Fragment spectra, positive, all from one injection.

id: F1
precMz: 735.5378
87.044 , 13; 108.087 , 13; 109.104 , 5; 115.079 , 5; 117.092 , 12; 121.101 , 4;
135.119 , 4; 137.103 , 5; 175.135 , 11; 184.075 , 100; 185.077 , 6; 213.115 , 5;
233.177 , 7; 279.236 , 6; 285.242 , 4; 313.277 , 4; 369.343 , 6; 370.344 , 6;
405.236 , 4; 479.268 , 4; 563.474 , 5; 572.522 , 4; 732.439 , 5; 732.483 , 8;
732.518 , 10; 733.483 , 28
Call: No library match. Formula: undetermined. Small ions: 117.092 C6H13O2+, 87.044 C4H7O2+. Retention time: 9.9 min.

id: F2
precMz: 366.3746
71.087 , 9 C5H11+; 85.102 , 12 C6H13+; 95.088 , 16; 97.101 , 15 C7H13+; 109.101 , 9; 111.120 , 10;
121.100 , 10; 144.140 , 100 C8H18NO+; 331.337 , 9 C24H43+ loss of H2O + NH3
Call: Ion C24H48NO+, likely [M+H]+ of C24H47NO; structure open. A better scan would help confirm this. Estimated probability 0.76. Retention time: 10.4 min.

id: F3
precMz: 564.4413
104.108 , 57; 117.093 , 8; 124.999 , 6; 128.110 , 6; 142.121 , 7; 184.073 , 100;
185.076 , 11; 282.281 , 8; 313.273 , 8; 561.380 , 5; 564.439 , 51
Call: Composition C30H63NO6P+; not identified further. Retention time: 8.7 min.

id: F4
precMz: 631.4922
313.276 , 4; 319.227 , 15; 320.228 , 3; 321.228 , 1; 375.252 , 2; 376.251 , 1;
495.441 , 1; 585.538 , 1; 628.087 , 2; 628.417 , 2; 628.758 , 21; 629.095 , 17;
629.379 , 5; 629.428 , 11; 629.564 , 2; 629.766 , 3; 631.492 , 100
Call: Best ion formula, uncertain: C37H68NaO6+. Retention time: 11.1 min.

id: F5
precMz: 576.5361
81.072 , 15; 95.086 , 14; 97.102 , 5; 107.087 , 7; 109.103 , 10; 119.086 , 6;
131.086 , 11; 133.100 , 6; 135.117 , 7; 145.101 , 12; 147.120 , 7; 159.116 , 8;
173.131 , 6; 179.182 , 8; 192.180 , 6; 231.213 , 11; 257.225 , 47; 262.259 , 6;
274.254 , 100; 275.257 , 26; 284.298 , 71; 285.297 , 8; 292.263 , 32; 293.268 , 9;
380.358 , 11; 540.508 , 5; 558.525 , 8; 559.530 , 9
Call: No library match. Formula: undetermined. Small ions: 131.086 C10H11+, 119.086 C9H11+, 95.086 C7H11+. Retention time: 11.5 min.

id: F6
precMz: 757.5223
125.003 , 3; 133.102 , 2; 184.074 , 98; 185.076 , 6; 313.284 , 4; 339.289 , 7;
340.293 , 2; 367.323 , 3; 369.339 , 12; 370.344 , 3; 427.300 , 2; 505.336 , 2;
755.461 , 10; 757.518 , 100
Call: Composition C41H75NO9P+; not identified further. Likely class: Glycerophospholipids. The selected precursor is its M+1 isotope peak. Estimated probability 0.97. Retention time: 9.9 min.

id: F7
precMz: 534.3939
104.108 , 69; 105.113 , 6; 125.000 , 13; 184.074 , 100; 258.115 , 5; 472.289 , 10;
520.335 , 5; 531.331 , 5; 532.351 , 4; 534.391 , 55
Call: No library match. Tentative formulas, best first: C28H57NO6P+, score 0.56. Top candidate: [M+H]+ of C28H56NO6P. If C28H57NO6P+: assigned ions: 184.074 C5H15NO4P+, 125.000 C2H6O4P+, 104.108 C5H14NO+. Retention time: 7.5 min.

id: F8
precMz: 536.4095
86.098 , 5; 104.108 , 51 C5H14NO+; 125.001 , 10 C2H6O4P+; 184.074 , 100 C5H15NO4P+; 185.077 , 5; 258.112 , 3;
355.326 , 2; 520.377 , 6 C27H55NO6P+ loss of CH4; 521.383 , 2; 534.389 , 4; 536.409 , 30 C28H59NO6P+ precursor
Call: A weak lead: LPC O-20:1, C28H58NO6P, [M+H]+. Estimated probability 0.55. Retention time: 8.0 min.

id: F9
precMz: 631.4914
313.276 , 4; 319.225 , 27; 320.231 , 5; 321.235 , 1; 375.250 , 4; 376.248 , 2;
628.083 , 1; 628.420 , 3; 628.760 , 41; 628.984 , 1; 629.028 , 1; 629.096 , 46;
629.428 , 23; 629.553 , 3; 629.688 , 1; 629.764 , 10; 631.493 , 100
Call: Best ion formula, uncertain: C37H68NaO6+. Retention time: 11.1 min.

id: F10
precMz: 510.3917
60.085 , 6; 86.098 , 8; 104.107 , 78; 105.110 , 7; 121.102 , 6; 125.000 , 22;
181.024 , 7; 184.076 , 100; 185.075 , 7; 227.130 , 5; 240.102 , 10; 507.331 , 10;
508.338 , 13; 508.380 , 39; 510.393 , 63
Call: Composition C26H57NO6P+; not identified further. A better scan would help confirm this. Retention time: 7.9 min.

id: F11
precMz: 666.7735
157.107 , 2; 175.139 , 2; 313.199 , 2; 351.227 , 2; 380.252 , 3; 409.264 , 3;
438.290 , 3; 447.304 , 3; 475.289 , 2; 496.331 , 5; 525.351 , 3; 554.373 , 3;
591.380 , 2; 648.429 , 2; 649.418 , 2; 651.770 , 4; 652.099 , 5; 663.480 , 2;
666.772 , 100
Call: Likely inorganic or metal-containing ion. A better scan would help confirm this. Estimated probability 0.78. Retention time: 11.8 min.

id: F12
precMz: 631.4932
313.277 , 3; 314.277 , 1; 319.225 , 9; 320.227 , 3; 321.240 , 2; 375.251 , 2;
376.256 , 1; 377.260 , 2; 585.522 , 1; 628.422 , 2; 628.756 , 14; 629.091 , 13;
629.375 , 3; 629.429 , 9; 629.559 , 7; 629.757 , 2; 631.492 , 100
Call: Best ion formula, uncertain: C37H68NaO6+. Retention time: 11.1 min.

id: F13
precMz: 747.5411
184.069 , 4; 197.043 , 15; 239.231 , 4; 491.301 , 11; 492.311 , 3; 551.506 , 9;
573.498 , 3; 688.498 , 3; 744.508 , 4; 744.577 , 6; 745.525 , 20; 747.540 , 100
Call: Best ion formula, uncertain: C42H76NaO9+. Retention time: 12.1 min.

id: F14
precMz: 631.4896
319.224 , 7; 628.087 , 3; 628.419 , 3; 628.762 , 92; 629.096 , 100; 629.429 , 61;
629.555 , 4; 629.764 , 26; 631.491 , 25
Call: Best ion formula, uncertain: C37H68NaO6+. Some main peaks are unassigned, so the spectrum may be mixed. Retention time: 11.2 min.

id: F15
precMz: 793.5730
99.081 , 5 C6H11O+; 108.086 , 9; 117.093 , 13 C6H13O2+; 137.107 , 5; 146.984 , 5; 157.119 , 4;
166.128 , 5; 175.133 , 12; 184.073 , 100 C9H12O4+•; 185.077 , 11; 227.135 , 4; 313.277 , 6;
407.314 , 7 C20H43N2O6+; 408.322 , 4; 549.336 , 5 C26H50N2O8P+; 590.559 , 4; 605.548 , 11; 606.551 , 5;
607.556 , 6 C34H76N2O4P+; 651.544 , 8; 655.565 , 5 C38H75N2O6+; 735.474 , 6; 735.531 , 18 C38H76N2O9P+ loss of C3H6O; 736.537 , 7;
737.535 , 4; 789.539 , 5; 790.554 , 18; 791.538 , 30
Call: Ion C41H82N2O10P+, likely [M+NH4]+ of C41H78NO10P; structure open. Likely class: Glycerophospholipids. Estimated probability 0.76. Retention time: 10.3 min.

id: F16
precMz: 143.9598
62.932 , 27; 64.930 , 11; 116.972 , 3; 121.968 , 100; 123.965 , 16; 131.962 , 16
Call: Likely inorganic or metal-containing ion. Estimated probability 0.80. Retention time: 11.9 min.

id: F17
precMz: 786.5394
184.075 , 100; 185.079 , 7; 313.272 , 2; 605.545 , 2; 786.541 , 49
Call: Best ion formula, uncertain: C44H78NNaO7P+. This ion alone may not settle the call. Estimated probability 0.72. Retention time: 10.1 min.

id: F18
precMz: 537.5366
281.297 , 16 C18H37N2+; 282.281 , 100 C18H36NO+; 283.284 , 20; 284.288 , 4; 299.307 , 23 C18H39N2O+; 300.311 , 5;
535.326 , 8; 537.537 , 5 C34H69N2O2+ precursor
Call: Tentatively N-[2-(hexadecanoylamino)ethyl]hexadecanamide, CCCCCCCCCCCCCCCC(=O)NCCNC(=O)CCCCCCCCCCCCCCC or a related isomer (C34H68N2O2, [M+H]+). Likely class: Fatty Acyls. Estimated probability 0.68. Retention time: 12.0 min.
Possible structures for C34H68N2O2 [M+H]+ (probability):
0.68 N-[2-(hexadecanoylamino)ethyl]hexadecanamide, CCCCCCCCCCCCCCCC(=O)NCCNC(=O)CCCCCCCCCCCCCCC
0.32 something else

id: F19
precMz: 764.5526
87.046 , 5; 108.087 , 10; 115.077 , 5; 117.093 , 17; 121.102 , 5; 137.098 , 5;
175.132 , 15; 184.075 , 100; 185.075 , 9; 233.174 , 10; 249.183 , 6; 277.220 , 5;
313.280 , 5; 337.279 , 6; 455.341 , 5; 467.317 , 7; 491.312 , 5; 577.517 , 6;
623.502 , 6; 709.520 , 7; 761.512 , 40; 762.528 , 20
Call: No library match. Formula: undetermined. Small ions: 137.098 C9H13O+, 121.102 C9H13+. Retention time: 10.2 min.

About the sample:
Source given for the study: food metagenome
Acquired on: maXis
Extract: ethanol-water
Material: food
Method: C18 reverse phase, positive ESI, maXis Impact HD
Project: GFOP - Food - Plate1-26;28
Tags: Food, Global FoodOmics, GFOP, Beverage
Accession: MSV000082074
